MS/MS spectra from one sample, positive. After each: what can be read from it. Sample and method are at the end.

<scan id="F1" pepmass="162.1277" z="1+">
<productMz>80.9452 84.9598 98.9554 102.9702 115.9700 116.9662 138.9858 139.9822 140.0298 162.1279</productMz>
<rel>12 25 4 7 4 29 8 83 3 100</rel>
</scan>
Likely inorganic or metal-containing ion. (p = 0.80). Elutes at 101 s.

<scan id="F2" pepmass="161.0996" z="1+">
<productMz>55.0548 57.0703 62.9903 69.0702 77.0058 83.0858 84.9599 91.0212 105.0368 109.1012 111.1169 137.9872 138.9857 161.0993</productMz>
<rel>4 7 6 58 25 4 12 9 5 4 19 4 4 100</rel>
<ion>"C4H7+" "C4H9+" "CH3OS+" "C5H9+" "C2H5OS+" "C6H11+" "" "C3H7OS+" "C4H9OS+" "C8H13+" "C8H15+" "" "" "C8H17OS+ (precursor)"</ion>
</scan>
Likely formula C8H16OS ([M+H]+, ion C8H17OS+). (p = 0.84). Elutes at 132 s.
Ranked candidates for C8H16OS [M+H]+: 1-sulfinyloctane, CCCCCCCC=S=O (0.22) | 3-butyl-1-oxido-2,3,4,5-tetrahydrothiophen-1-ium, CCCCC1CC[S+]([O-])C1 (0.04) | 2,4,6-trimethylthiane 1-oxide, CC1CC(C)S(=O)C(C)C1 (0.04) | not listed (0.70)

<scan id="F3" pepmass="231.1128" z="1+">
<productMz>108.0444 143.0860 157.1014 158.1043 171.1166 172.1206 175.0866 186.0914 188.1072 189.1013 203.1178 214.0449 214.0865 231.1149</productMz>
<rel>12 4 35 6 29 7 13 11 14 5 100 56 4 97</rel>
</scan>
Losses from the precursor: CO to 203.1178, HNCO to 188.1072, CH3NO to 186.0914. Low-mass fragments fit 157.1014 C12H13+. Elutes at 153 s.

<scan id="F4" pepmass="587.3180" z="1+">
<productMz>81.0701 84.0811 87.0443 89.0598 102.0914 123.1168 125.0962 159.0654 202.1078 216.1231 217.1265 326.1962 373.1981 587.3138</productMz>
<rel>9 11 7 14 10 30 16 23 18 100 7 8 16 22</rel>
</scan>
Low-mass fragments fit 123.1168 C9H15+, 89.0598 C4H9O2+, 87.0443 C4H7O2+, 84.0811 C5H10N+, 81.0701 C6H9+. Elutes at 174 s.

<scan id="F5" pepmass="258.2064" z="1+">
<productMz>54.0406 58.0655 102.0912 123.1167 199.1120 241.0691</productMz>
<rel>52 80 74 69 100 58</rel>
<ion>"" "C3H8N+" "C5H12NO+" "C9H15+" "" ""</ion>
</scan>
Best ion formula, uncertain: C14H28NO3+. This scan alone may not settle the call. (p = 0.81). Elutes at 171 s.

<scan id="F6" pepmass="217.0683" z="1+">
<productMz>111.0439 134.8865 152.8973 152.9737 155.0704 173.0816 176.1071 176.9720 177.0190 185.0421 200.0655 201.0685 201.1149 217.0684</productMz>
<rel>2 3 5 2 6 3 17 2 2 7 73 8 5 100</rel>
<ion>"" "" "" "" "" "" "" "" "" "C12H9S+" "C13H12S+•" "" "" "C13H13OS+ (precursor)"</ion>
</scan>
Likely formula C13H12OS ([M+H]+, ion C13H13OS+). This scan alone may not settle the call. (p = 0.72). Elutes at 167 s.
Ranked candidates for C13H12OS [M+H]+: 1-methylsulfinyl-4-phenylbenzene, CS(=O)c1ccc(-c2ccccc2)cc1 (0.06) | 1-methylsulfinyl-2-phenylbenzene, CS(=O)c1ccccc1-c1ccccc1 (0.05) | not listed (0.89)

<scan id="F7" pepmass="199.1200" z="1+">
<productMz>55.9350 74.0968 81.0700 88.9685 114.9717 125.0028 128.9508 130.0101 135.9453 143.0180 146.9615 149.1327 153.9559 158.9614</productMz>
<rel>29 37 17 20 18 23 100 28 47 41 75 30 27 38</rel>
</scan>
Low-mass fragments fit 81.0700 C6H9+, 74.0968 C4H12N+. Elutes at 162 s.

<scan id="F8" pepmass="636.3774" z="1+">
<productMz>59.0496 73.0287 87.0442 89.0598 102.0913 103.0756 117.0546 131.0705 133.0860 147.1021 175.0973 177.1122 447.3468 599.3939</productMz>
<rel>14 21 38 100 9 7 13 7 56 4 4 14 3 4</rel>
<ion>"C3H7O+" "C3H5O2+" "C4H7O2+" "C4H9O2+" "" "C5H11O2+" "C5H9O3+" "C6H11O3+" "C6H13O3+" "" "C8H15O4+" "C8H17O4+" "" ""</ion>
</scan>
Likely formula C27H54O15 ([M+NH4]+, ion C27H58NO15+). This scan alone may not settle the call. (p = 0.78). Elutes at 142 s.
Ranked candidates for C27H54O15 [M+NH4]+: O=C(O)CCOCCOCCOCCOCCOCCOCCOCCOCCOCCOCCOCCOCCO (0.09) | COC(=O)COCCOCCOCCOCCOCCOCCOCCOCCOCCOCCOCCOCCO (0.09) | not listed (0.82)

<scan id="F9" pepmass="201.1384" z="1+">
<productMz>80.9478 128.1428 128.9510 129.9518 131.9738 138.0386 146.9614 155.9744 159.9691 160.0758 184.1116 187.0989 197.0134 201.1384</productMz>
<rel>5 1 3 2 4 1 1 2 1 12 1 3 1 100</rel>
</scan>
No annotation. Elutes at 147 s.

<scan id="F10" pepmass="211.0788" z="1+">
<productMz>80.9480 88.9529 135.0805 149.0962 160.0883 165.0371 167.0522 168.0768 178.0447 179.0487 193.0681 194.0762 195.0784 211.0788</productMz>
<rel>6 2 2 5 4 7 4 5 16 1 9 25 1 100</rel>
<ion>"" "" "C9H11O+" "C10H13O+" "C11H12O+•" "C9H9OS+" "C9H11OS+" "" "C10H10OS+•" "" "C11H13OS+" "C11H14OS+•" "" "C11H15O2S+ (precursor)"</ion>
</scan>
Likely formula C11H14O2S ([M+H]+, ion C11H15O2S+). (p = 0.77). Elutes at 131 s.

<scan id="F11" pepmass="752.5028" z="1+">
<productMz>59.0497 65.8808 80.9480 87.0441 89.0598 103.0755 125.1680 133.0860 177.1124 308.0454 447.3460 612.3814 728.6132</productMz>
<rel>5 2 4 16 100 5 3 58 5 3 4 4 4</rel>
<ion>"C3H7O+" "" "" "C4H7O2+" "C4H9O2+" "C5H11O2+" "" "C6H13O3+" "C8H17O4+" "" "" "" ""</ion>
</scan>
Likely formula C34H70O16 ([M+NH4]+, ion C34H74NO16+). Likely class: Organooxygen compounds. (p = 0.81). Elutes at 162 s.

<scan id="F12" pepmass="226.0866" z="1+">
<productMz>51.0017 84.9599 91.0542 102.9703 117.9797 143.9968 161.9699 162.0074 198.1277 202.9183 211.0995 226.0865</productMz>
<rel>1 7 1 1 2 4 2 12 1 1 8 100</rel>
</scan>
Reads as calcium adduct ion (CaC8H16N3O2+). (p = 0.58). Elutes at 177 s.

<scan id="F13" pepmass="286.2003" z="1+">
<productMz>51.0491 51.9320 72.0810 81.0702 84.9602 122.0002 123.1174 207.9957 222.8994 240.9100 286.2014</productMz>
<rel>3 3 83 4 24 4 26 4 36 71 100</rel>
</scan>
Best ion formula, uncertain: C15H28NO4+. Elutes at 103 s.

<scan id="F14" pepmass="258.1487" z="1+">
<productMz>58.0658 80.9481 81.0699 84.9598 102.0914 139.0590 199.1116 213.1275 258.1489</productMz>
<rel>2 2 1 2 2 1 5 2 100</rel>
<ion>"C3H8N+" "" "C6H9+" "" "C5H12NO+" "" "C14H15O+" "C15H17O+" "C16H20NO2+ (precursor)"</ion>
</scan>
Best ion formula, uncertain: C16H20NO2+. (p = 0.81). Elutes at 164 s.

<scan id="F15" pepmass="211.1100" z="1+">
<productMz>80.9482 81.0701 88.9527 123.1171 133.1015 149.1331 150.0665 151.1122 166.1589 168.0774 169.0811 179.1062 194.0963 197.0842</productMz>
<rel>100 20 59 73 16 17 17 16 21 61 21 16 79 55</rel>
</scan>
Low-mass fragments fit 133.1015 C10H13+, 123.1171 C9H15+, 81.0701 C6H9+. Elutes at 167 s.

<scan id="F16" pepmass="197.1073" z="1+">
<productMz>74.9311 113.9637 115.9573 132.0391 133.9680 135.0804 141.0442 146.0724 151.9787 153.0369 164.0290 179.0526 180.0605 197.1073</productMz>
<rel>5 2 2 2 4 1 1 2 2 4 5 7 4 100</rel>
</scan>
Losses from the precursor: C4H8 to 141.0442. Elutes at 134 s.

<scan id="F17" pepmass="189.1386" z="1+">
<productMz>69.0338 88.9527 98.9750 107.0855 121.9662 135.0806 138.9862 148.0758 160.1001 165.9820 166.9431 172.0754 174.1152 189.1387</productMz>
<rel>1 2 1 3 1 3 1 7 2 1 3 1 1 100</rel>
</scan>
Best ion formula, uncertain: C12H17N2+. This scan alone may not settle the call. Elutes at 134 s.

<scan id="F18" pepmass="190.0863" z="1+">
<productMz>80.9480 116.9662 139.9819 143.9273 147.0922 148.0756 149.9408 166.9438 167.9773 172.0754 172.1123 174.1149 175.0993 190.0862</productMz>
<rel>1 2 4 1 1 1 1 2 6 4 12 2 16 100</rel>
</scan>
Ion formula C11H12NO2+; adduct and structure open. This scan alone may not settle the call. Elutes at 141 s.

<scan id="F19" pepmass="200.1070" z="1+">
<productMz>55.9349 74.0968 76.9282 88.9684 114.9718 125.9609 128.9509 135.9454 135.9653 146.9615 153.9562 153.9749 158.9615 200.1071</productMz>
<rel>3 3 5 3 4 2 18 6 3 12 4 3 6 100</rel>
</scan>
Best ion formula, uncertain: C13H14NO+. May be an in-source fragment. Elutes at 178 s.

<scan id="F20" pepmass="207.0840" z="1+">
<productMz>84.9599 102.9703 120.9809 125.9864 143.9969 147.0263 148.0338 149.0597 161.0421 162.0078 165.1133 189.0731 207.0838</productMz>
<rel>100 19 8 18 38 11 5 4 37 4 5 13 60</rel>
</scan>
Ion formula C12H15OS+; adduct and structure open. This scan alone may not settle the call. Much of the strong signal is not assigned to this ion. Elutes at 162 s.

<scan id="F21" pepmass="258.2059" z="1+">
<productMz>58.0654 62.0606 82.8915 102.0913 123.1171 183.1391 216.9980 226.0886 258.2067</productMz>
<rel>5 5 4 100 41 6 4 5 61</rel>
<ion>"C3H8N+" "C2H8NO+" "" "C5H12NO+" "C9H15+" "C11H19O2+" "" "" "C14H28NO3+ (precursor)"</ion>
</scan>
Likely formula C14H27NO3 ([M+H]+, ion C14H28NO3+). (p = 0.75). Elutes at 89 s.
Ranked candidates for C14H27NO3 [M+H]+: CCC(=O)OC1CC(C)(C)N(CCO)C(C)(C)C1 (in silico) (0.06) | CCOC(=O)C1CC(C)(C)N(CCO)C(C)(C)C1 (0.06) | not listed (0.88)

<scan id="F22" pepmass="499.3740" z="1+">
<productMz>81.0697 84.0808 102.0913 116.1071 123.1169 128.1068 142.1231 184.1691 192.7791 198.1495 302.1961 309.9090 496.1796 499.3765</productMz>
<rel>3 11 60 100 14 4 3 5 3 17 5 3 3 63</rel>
<ion>"" "C5H10N+" "C5H12NO+" "C6H14NO+" "C9H15+" "C7H14NO+" "" "C11H22NO+" "" "C11H20NO2+" "C15H28NO5+" "" "" "C27H51N2O6+ (precursor)"</ion>
</scan>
Best ion formula, uncertain: C27H51N2O6+. (p = 0.82). Elutes at 112 s.

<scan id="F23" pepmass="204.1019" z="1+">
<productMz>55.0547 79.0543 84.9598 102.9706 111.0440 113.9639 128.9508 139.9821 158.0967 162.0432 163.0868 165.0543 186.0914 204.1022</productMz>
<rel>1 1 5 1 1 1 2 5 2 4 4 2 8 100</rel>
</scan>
Likely formula C12H13NO2 ([M+H]+, ion C12H14NO2+). Elutes at 147 s.

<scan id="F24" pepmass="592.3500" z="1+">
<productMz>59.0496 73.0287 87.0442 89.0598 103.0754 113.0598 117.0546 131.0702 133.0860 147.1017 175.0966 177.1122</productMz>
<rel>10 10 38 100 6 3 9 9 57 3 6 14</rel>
<ion>"C3H7O+" "C3H5O2+" "C4H7O2+" "C4H9O2+" "C5H11O2+" "" "C5H9O3+" "C6H11O3+" "C6H13O3+" "" "C8H15O4+" "C8H17O4+"</ion>
</scan>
Likely formula C25H50O14 ([M+NH4]+, ion C25H54NO14+). Likely class: Carboxylic acids and derivatives. (p = 0.83). Elutes at 139 s.
Ranked candidates for C25H50O14 [M+NH4]+: O=C(O)CCOCCOCCOCCOCCOCCOCCOCCOCCOCCOCCOCCO (0.13) | O=COCCOCCOCCOCCOCCOCCOCCOCCOCCOCCOCCOCCO (in silico) (0.12) | COC(=O)COCCOCCOCCOCCOCCOCCOCCOCCOCCOCCOCCO (0.09) | not listed (0.66)

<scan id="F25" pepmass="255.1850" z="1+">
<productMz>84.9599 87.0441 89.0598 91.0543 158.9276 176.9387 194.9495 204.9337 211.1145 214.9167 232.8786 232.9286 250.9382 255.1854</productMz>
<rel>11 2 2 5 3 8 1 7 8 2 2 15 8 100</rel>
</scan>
Low-mass fragments fit 91.0543 C7H7+. Commonly read as 91.0543 (benzyl or tropylium), though other structures fit. Elutes at 168 s.

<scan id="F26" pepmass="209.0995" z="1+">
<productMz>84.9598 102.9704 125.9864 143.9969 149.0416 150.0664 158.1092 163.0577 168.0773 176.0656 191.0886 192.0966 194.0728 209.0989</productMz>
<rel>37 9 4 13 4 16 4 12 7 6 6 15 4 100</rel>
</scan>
Ion formula C12H17OS+; adduct and structure open. This scan alone may not settle the call. Elutes at 174 s.

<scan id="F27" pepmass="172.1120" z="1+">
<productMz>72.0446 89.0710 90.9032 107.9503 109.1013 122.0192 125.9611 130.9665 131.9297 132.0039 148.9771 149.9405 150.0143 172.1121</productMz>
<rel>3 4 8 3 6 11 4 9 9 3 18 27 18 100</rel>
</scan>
Best ion formula, uncertain: C12H14N+. This ion alone may not settle the call. Elutes at 114 s.

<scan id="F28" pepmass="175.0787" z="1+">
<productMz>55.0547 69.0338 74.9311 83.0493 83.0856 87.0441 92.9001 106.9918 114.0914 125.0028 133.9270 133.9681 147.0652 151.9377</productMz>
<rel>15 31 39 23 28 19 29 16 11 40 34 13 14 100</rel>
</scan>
Low-mass fragments fit 87.0441 C4H7O2+, 83.0856 C6H11+, 69.0338 C4H5O+, 55.0547 C4H7+. Elutes at 92 s.

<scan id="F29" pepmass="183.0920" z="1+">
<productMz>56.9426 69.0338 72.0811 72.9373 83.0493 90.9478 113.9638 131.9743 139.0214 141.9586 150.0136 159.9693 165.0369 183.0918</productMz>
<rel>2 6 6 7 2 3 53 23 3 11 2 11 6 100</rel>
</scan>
Likely inorganic or metal-containing ion. This scan alone may not settle the call. (p = 0.78). Elutes at 109 s.

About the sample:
Source given for the study: environmental samples
Mass spectrometer: Q Exactive
Preparation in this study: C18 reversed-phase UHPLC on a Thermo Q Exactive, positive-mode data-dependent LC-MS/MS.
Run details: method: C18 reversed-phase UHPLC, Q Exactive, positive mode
Data set: EMP 500 Metabolomics
MassIVE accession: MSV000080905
